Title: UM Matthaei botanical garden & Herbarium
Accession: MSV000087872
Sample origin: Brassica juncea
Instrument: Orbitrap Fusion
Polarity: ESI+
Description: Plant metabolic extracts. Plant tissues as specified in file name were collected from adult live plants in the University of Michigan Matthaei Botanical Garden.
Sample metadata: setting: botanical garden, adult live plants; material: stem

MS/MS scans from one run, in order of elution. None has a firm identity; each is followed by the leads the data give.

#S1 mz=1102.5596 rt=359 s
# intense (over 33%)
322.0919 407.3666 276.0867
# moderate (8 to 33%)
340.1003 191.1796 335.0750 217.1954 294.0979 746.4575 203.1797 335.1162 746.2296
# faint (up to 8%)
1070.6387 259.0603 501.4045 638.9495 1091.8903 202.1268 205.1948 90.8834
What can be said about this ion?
Best ion formula, uncertain: C50H88NO25+. Another ion of the same compound would help confirm this.
Peak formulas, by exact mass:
- 191.1796 C14H23+
- 203.1797 C15H23+
- 205.1948 C15H25+
- 217.1954 C16H25+
- 259.0603 C14H11O5+
- 276.0867 C14H14NO5+
- 294.0979 C14H16NO6+
- 322.0919 C15H16NO7+
- 335.0750 C16H15O8+
- 407.3666 C30H47+
- 746.4575 C34H68NO16+

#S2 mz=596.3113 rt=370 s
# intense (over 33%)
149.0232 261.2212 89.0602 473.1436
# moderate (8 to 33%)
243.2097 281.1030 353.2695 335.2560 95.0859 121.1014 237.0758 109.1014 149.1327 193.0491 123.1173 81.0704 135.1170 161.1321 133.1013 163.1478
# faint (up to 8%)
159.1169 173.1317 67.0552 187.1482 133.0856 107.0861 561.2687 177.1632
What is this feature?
A weak lead: SQMG 18:3, C27H46O11S, [M+NH4]+.
Peak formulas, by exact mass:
- 67.0552 C5H7+
- 81.0704 C6H9+
- 89.0602 C4H9O2+
- 95.0859 C7H11+
- 107.0861 C8H11+
- 109.1014 C8H13+
- 121.1014 C9H13+
- 123.1173 C9H15+
- 133.0856 C6H13O3+
- 133.1013 C10H13+
- 135.1170 C10H15+
- 149.0232 C8H5O3+
- 149.1327 C11H17+
- 159.1169 C12H15+
- 161.1321 C12H17+
- 163.1478 C12H19+
- 173.1317 C13H17+
- 177.1632 C13H21+
- 187.1482 C14H19+
- 193.0491 C10H9O4+
- 237.0758 C12H13O5+
- 243.2097 C18H27+
- 261.2212 C18H29O+
- 281.1030 C14H17O6+
- 353.2695 C21H37O4+

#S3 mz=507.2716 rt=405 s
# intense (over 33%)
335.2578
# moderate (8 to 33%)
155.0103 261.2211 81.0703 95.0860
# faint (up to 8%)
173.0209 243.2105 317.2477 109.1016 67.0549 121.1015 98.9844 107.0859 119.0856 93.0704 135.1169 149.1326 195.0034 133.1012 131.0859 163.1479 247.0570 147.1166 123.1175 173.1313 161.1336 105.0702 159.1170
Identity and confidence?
Probably LPG 18:3, C24H43O9P, as [M+H]+.
Peak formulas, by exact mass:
- 67.0549 C5H7+
- 81.0703 C6H9+
- 93.0704 C7H9+
- 95.0860 C7H11+
- 98.9844 H4O4P+
- 107.0859 C8H11+
- 109.1016 C8H13+
- 119.0856 C9H11+
- 121.1015 C9H13+
- 135.1169 C10H15+
- 149.1326 C11H17+
- 155.0103 C3H8O5P+
- 173.0209 C3H10O6P+
- 243.2105 C18H27+
- 261.2211 C18H29O+
- 317.2477 C21H33O2+ loss of C3H11O7P
- 335.2578 C21H35O3+ loss of C3H9O6P

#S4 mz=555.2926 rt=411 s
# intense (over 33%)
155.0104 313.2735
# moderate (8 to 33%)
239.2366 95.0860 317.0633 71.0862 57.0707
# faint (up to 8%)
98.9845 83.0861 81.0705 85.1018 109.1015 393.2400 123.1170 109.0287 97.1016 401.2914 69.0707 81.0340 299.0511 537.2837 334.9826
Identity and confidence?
A weak lead: LPI 16:0, C25H49O12P, [M+H-H2O]+.
Peak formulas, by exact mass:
- 57.0707 C4H9+
- 71.0862 C5H11+
- 81.0705 C6H9+
- 83.0861 C6H11+
- 85.1018 C6H13+
- 95.0860 C7H11+
- 98.9845 H4O4P+
- 109.1015 C8H13+
- 123.1170 C9H15+
- 155.0104 C3H8O5P+
- 239.2366 C16H31O+
- 313.2735 C19H37O3+
- 317.0633 C9H18O10P+
- 393.2400 C19H38O6P+ loss of C6H10O5

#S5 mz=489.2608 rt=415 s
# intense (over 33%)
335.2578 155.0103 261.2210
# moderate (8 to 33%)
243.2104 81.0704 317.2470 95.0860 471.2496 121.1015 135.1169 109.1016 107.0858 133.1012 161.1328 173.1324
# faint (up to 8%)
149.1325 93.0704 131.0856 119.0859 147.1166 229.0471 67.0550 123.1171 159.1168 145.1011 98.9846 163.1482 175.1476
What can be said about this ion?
Best ion formula, uncertain: C24H42O8P+. Class: Glycerophospholipids.
Peak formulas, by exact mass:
- 67.0550 C5H7+
- 81.0704 C6H9+
- 93.0704 C7H9+
- 95.0860 C7H11+
- 98.9846 H4O4P+
- 107.0858 C8H11+
- 109.1016 C8H13+
- 119.0859 C9H11+
- 121.1015 C9H13+
- 123.1171 C9H15+
- 131.0856 C10H11+
- 133.1012 C10H13+
- 135.1169 C10H15+
- 145.1011 C11H13+
- 147.1166 C11H15+
- 149.1325 C11H17+
- 155.0103 C3H8O5P+
- 159.1168 C12H15+
- 161.1328 C12H17+
- 163.1482 C12H19+
- 173.1324 C13H17+
- 175.1476 C13H19+
- 229.0471 C6H14O7P+
- 243.2104 C18H27+
- 261.2210 C18H29O+
- 317.2470 C21H33O2+ loss of C3H9O6P
- 335.2578 C21H35O3+ loss of C3H7O5P
- 471.2496 C24H40O7P+ loss of H2O

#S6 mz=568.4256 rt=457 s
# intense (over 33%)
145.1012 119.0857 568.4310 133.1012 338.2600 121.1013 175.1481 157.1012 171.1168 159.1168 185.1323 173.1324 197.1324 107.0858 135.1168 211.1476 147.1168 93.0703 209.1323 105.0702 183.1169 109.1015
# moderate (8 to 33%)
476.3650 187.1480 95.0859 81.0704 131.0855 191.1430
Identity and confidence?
C40H55O2+; most likely C40H54O2 as [M+H]+. No structure assigned. Class: Prenol lipids. What was isolated is the M+1 isotope of that ion.

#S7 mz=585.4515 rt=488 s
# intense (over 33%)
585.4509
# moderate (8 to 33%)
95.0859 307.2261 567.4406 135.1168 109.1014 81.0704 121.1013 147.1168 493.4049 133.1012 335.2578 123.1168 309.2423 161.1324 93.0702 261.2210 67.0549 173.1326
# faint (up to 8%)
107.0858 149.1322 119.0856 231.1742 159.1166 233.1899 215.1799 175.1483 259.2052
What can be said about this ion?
Best ion formula, uncertain: C37H61O5+.
Peak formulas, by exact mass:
- 67.0549 C5H7+
- 81.0704 C6H9+
- 93.0702 C7H9+
- 95.0859 C7H11+
- 107.0858 C8H11+
- 109.1014 C8H13+
- 119.0856 C9H11+
- 121.1013 C9H13+
- 123.1168 C9H15+
- 133.1012 C10H13+
- 135.1168 C10H15+
- 147.1168 C11H15+
- 149.1322 C11H17+
- 159.1166 C12H15+
- 161.1324 C12H17+
- 173.1326 C13H17+
- 175.1483 C13H19+
- 215.1799 C16H23+
- 231.1742 C16H23O+
- 233.1899 C16H25O+
- 259.2052 C18H27O+
- 261.2210 C18H29O+
- 307.2261 C19H31O3+
- 309.2423 C19H33O3+
- 335.2578 C21H35O3+
- 493.4049 C34H53O2+ loss of C3H8O3
- 567.4406 C37H59O4+ loss of H2O
- 585.4509 precursor

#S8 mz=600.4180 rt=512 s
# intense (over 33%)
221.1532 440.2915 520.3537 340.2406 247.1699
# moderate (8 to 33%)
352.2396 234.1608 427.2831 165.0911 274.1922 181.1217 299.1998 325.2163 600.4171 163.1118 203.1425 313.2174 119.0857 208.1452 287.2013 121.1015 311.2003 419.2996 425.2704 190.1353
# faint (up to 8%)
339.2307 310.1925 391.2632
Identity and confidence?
Low-mass fragments fit 121.1015 C9H13+, 119.0857 C9H11+. Tentative formulas, best first: C36H59NO4P+ (100% of fragment height).
